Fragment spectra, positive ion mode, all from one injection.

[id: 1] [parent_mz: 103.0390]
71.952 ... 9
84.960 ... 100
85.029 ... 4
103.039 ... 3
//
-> Likely formula C4H6O3 ([M+H]+, ion C4H7O3+). Much of the strong signal is not assigned to this ion. The spectrum may be mixed. RT 58 s. CE 32.

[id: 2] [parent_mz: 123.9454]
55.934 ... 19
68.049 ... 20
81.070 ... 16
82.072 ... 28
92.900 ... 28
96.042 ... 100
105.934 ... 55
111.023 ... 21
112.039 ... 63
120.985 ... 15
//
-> Likely iron adduct ion: FeH4O4+. Confidence 0.96. RT 58 s. CE 32.

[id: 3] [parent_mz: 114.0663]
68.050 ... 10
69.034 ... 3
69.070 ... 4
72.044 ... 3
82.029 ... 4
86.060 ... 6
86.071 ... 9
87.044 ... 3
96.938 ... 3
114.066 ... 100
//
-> Composition C4H8N3O+; not identified further. RT 54 s. CE 32.

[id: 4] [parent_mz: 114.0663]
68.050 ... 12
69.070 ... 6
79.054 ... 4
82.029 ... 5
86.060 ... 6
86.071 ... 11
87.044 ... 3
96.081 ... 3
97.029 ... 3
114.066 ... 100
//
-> Composition C4H8N3O+; not identified further. RT 58 s. CE 32.

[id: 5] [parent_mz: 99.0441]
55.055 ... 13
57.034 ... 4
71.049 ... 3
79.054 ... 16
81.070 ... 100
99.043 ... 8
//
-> Likely formula C5H6O2 ([M+H]+, ion C5H7O2+). The spectrum may be mixed. RT 56 s. CE 32.

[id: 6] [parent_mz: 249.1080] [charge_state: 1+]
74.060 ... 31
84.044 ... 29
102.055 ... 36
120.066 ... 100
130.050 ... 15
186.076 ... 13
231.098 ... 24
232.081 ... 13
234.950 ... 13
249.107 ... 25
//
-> Likely gamma-glutamylthreonine, CC(O)C(NC(=O)CCC(N)C(=O)O)C(=O)O (C9H16N2O6, [M+H]+). Likely class: Carboxylic acids and derivatives. Confidence 0.76. RT 53 s. CE 32.
Structure candidates for C9H16N2O6 [M+H]+, most likely first: gamma-glutamylthreonine, CC(O)C(NC(=O)CCC(N)C(=O)O)C(=O)O (0.76) | not listed (0.24)
Peak formulas, by exact mass: 74.060 C3H8NO+ | 84.044 C4H6NO+ | 102.055 C4H8NO2+ | 120.066 C4H10NO3+ | 130.050 C5H8NO3+ | 186.076 C8H12NO4+ (loss of CH5NO2) | 231.098 C9H15N2O5+ (loss of H2O) | 232.081 C9H14NO6+ (loss of NH3) | 249.107 precursor

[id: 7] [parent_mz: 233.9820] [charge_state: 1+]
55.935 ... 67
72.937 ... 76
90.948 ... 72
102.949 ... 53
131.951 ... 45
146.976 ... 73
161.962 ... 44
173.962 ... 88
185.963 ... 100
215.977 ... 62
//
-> Likely inorganic or metal-containing ion. Confidence 0.65. The spectrum may be mixed. RT 54 s. CE 32.

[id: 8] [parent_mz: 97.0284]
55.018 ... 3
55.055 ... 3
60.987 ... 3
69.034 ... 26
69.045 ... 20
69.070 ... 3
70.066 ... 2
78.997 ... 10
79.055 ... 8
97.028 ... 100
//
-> Likely formula C5H4O2 ([M+H]+, ion C5H5O2+). The spectrum may be mixed. RT 59 s. CE 32.

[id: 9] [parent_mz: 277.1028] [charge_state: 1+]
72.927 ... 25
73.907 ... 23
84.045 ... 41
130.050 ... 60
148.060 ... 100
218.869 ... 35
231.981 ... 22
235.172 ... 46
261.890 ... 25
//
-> Likely .gamma.-Glutamyl-L-glutamic Acid, NC(CCC(=O)NC(CCC(=O)O)C(=O)O)C(=O)O (C10H16N2O7, [M+H]+). Likely class: Carboxylic acids and derivatives. A better scan would help confirm this. Confidence 0.77. RT 56 s. CE 32.
Structure candidates for C10H16N2O7 [M+H]+, most likely first: .gamma.-Glutamyl-L-glutamic Acid, NC(CCC(=O)NC(CCC(=O)O)C(=O)O)C(=O)O (0.77) | Glu-glu, NC(CCC(=O)O)C(=O)NC(CCC(=O)O)C(=O)O (0.05) | not listed (0.18)
Peak formulas, by exact mass: 84.045 C4H6NO+ | 130.050 C5H8NO3+ | 148.060 C5H10NO4+

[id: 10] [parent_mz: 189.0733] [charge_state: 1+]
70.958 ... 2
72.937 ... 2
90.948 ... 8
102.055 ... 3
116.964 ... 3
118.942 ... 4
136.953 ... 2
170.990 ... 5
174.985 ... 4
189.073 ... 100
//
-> No confident match or formula. RT 53 s. CE 32.

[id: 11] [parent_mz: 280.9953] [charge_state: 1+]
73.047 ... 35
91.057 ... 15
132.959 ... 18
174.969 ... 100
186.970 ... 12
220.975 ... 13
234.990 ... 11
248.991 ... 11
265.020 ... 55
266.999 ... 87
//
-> Unknown. The spectrum may be mixed. RT 56 s. CE 32.

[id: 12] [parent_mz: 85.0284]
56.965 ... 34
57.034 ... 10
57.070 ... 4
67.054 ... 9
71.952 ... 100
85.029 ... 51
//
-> Composition C4H5O2+; not identified further. A better scan would help confirm this. The spectrum may be mixed. RT 58 s. CE 32.

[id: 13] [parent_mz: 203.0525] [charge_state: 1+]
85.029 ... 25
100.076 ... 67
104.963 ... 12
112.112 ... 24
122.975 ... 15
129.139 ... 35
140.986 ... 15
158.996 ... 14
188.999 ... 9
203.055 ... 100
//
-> No confident match or formula. RT 59 s. CE 32.

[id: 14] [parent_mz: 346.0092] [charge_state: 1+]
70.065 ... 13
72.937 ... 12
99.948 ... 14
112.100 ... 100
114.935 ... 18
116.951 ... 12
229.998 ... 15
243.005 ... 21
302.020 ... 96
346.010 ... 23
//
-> Likely iron adduct ion: FeC10H14N2O8+. Confidence 0.72. RT 59 s. CE 32.

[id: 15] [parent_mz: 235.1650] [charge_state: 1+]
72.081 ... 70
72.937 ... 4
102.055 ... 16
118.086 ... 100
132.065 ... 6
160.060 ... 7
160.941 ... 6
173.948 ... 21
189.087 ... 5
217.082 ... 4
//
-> Ion formula probably C10H23N2O4+. A better scan would help confirm this. Confidence 0.84. RT 56 s. CE 32.
Peak formulas, by exact mass: 72.081 C4H10N+ | 102.055 C4H8NO2+ | 118.086 C5H12NO2+ | 132.065 C5H10NO3+

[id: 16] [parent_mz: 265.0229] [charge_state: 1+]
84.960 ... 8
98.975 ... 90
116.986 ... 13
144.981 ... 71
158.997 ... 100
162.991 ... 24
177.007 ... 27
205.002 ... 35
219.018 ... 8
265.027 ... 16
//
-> Likely calcium adduct ion: CaC7H13O8+. Confidence 0.92. RT 53 s. CE 32.

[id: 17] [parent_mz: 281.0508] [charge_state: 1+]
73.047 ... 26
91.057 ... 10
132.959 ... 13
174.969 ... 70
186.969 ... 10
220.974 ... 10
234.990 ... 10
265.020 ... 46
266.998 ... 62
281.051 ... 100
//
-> Likely siloxane background ion. Confidence 0.95. RT 56 s. CE 32.

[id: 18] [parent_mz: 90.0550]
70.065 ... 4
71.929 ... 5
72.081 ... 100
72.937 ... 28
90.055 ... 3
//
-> Composition C3H8NO2+; not identified further. May be an in-source fragment. Much of the strong signal is not assigned to this ion. The spectrum may be mixed. RT 58 s. CE 32.

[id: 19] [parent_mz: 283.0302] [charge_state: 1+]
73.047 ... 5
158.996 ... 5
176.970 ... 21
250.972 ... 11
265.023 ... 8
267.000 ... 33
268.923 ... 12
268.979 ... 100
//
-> Likely inorganic or metal-containing ion. Confidence 0.80. The spectrum may be mixed. RT 55 s. CE 32.

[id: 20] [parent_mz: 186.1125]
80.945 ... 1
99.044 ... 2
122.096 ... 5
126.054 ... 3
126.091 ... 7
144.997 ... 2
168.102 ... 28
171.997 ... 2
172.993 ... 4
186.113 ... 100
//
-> Likely formula C9H15NO3 ([M+H]+, ion C9H16NO3+). Confidence 0.88. RT 57 s. CE 32.
Structure candidates for C9H15NO3 [M+H]+, most likely first: Ecgonine, CN1C2CCC1C(C(=O)O)C(O)C2 (0.15) | CC1(O)CN2CCCC2C1C(=O)O (0.07) | Otonecine, CN1CC=C(CO)C(=O)C(O)CC1 (0.03) | not listed (0.75)
Peak formulas, by exact mass: 99.044 C5H7O2+ (loss of C4H9NO) | 122.096 C8H12N+ (loss of CH2O2 + H2O) | 126.054 C6H8NO2+ (loss of C3H8O) | 126.091 C7H12NO+ (loss of C2H4O2) | 168.102 C9H14NO2+ (loss of H2O) | 186.113 precursor

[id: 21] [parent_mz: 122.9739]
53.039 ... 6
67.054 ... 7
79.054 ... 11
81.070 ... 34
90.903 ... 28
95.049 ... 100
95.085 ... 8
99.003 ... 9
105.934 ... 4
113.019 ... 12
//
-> Unassigned. The spectrum may be mixed. RT 57 s. CE 32.

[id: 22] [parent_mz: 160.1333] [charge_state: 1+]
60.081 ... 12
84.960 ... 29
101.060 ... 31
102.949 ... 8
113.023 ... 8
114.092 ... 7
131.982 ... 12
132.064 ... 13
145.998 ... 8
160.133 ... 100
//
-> Ion formula probably C8H18NO2+. The spectrum may be mixed. RT 56 s. CE 32.

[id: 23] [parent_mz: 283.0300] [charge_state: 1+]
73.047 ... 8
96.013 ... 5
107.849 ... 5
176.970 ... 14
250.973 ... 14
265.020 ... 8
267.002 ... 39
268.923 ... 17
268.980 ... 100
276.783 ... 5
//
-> Likely inorganic or metal-containing ion. Confidence 0.80. RT 59 s. CE 32.

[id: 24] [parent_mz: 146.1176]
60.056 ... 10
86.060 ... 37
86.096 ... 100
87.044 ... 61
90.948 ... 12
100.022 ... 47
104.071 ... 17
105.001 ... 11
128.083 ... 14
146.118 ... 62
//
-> Composition C7H16NO2+; not identified further. A better scan would help confirm this. Confidence 0.91. The spectrum may be mixed. RT 54 s. CE 32.
Peak formulas, by exact mass: 86.060 C4H8NO+ (loss of C3H8O) | 86.096 C5H12N+ (loss of C2H4O2) | 87.044 C4H7O2+ (loss of C3H9N) | 104.071 C4H10NO2+ (loss of C3H6) | 146.118 precursor

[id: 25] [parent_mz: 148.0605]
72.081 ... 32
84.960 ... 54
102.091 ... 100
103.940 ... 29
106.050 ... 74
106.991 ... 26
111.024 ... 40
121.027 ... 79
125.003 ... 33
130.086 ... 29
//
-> Likely formula C5H9NO4 ([M+H]+, ion C5H10NO4+). Much of the strong signal is not assigned to this ion. The spectrum may be mixed. RT 56 s. CE 32.

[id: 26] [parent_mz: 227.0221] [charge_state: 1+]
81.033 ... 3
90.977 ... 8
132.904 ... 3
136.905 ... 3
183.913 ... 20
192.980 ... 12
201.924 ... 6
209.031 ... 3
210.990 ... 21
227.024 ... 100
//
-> Likely inorganic or metal-containing ion. Confidence 0.80. The spectrum may be mixed. RT 55 s. CE 32.

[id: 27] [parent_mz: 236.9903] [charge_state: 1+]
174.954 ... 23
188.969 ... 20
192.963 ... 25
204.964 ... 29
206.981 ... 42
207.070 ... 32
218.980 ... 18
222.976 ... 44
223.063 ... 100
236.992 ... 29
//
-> Likely inorganic or metal-containing ion. Confidence 0.80. The spectrum may be mixed. RT 54 s. CE 32.

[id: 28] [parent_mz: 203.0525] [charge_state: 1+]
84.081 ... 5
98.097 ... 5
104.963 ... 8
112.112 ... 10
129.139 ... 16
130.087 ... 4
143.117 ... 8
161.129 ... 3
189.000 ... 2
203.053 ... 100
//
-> No annotation. RT 55 s. CE 32.

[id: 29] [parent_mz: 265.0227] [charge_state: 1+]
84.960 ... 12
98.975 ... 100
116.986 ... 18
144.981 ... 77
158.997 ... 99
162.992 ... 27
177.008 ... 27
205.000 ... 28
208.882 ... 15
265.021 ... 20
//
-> Likely calcium adduct ion: CaC7H13O8+. Confidence 0.92. RT 57 s. CE 32.

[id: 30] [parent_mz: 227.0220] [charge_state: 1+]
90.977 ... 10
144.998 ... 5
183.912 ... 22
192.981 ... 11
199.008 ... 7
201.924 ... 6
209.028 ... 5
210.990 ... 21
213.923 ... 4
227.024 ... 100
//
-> Likely inorganic or metal-containing ion. Confidence 0.80. RT 59 s. CE 32.

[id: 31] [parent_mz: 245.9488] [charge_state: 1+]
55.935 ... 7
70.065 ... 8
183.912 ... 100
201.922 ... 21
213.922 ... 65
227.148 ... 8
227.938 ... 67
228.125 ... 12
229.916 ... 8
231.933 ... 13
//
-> Likely inorganic or metal-containing ion. Confidence 0.80. RT 54 s. CE 32.

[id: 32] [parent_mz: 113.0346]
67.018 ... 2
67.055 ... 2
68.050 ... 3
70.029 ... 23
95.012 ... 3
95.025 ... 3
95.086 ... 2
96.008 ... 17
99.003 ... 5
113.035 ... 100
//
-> [M+H]+ of C4H4N2O2; best candidate, uncertain: Uracil, O=c1cc[nH]c(=O)[nH]1. Confidence 0.67. The spectrum may be mixed. RT 55 s. CE 32.
Structure candidates for C4H4N2O2 [M+H]+, most likely first: Uracil, O=c1cc[nH]c(=O)[nH]1 (0.67) | not listed (0.33)
Peak formulas, by exact mass: 70.029 C3H4NO+ (loss of HNCO) | 95.025 C4H3N2O+ (loss of H2O) | 96.008 C4H2NO2+ (loss of NH3) | 113.035 precursor

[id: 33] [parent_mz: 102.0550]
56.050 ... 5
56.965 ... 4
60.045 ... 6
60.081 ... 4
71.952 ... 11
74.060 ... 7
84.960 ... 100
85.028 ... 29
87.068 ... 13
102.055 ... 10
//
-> Composition C4H8NO2+; not identified further. Much of the strong signal is not assigned to this ion. The spectrum may be mixed. RT 56 s. CE 32.

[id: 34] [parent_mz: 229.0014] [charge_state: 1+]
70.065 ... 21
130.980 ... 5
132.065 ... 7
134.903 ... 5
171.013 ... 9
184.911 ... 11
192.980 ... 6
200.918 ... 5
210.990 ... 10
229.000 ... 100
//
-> Likely inorganic or metal-containing ion. Confidence 0.65. The spectrum may be mixed. RT 54 s. CE 32.

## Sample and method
Source: Homo sapiens
Acquired on: Thermo Q Exactive HF-X Orbitrap
Sample: run type: standard; material: NIST SRM 1950 blood plasma; chromatography: Reversed phase; Acquity UPLC HSS T3 C18 (100 x 2.1mm, 1.8um)
Study: Sperm Environmental Epigenetics and Development Study (SEEDS)
